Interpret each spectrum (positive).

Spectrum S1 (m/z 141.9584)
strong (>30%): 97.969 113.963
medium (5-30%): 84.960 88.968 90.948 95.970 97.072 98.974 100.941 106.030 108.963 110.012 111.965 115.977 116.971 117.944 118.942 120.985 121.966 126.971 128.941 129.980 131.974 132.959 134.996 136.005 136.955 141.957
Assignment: Reads as inorganic or metal-containing ion. Retention time: 14.9 min.

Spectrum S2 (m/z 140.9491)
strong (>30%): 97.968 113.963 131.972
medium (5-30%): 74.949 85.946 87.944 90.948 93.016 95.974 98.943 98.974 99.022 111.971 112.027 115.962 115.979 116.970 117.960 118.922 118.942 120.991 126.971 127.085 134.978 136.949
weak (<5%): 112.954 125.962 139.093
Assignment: Reads as inorganic or metal-containing ion. Retention time: 15.0 min.

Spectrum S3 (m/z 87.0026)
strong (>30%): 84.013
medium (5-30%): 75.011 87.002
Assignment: Reads as inorganic or metal-containing ion. A better scan would help confirm this. Retention time: 14.9 min.

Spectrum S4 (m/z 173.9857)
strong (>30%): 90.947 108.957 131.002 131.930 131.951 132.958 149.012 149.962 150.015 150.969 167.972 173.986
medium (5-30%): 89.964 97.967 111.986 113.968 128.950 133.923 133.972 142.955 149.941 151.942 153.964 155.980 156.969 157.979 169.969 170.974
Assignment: Reads as inorganic or metal-containing ion. A better scan would help confirm this. Retention time: 15.0 min.

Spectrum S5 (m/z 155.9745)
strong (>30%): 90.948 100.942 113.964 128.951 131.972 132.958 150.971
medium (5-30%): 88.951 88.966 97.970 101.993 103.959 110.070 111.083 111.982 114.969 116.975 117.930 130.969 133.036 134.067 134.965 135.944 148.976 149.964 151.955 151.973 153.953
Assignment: Reads as inorganic or metal-containing ion. A better scan would help confirm this. Retention time: 15.0 min.

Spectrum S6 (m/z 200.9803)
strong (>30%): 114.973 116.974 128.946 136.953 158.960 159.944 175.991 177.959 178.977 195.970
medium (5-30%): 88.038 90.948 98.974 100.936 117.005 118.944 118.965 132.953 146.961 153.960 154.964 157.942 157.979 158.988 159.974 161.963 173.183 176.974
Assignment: Reads as inorganic or metal-containing ion. A better scan would help confirm this. Retention time: 15.0 min.

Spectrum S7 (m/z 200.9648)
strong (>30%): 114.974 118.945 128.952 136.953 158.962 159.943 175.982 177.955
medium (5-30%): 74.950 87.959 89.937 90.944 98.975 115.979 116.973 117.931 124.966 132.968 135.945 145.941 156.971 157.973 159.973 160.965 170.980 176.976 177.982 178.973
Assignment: Reads as inorganic or metal-containing ion. A better scan would help confirm this. Retention time: 15.0 min.

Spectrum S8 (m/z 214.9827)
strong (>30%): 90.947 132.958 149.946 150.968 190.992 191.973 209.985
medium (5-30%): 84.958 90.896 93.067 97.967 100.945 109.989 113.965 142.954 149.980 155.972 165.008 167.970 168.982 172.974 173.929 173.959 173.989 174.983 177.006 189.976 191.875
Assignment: Reads as inorganic or metal-containing ion. A better scan would help confirm this. Retention time: 15.0 min.

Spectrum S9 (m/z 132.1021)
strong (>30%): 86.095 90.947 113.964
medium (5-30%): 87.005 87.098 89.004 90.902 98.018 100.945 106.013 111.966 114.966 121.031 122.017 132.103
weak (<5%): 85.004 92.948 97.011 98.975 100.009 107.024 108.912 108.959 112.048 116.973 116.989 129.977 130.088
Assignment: Ion C6H14NO2+, likely [M+H]+ of C6H13NO2; structure open. Retention time: 15.0 min.

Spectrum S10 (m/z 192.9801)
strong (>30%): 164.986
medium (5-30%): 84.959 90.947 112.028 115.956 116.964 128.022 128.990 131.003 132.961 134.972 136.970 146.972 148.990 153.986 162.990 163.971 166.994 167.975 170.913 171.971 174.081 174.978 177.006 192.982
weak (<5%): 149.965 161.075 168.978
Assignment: Reads as inorganic or metal-containing ion. A better scan would help confirm this. Retention time: 15.0 min.

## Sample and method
Acquired on: maXis
Study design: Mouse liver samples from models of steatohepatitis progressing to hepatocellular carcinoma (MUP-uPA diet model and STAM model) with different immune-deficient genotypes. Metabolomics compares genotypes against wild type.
Run type: blank
Dataset: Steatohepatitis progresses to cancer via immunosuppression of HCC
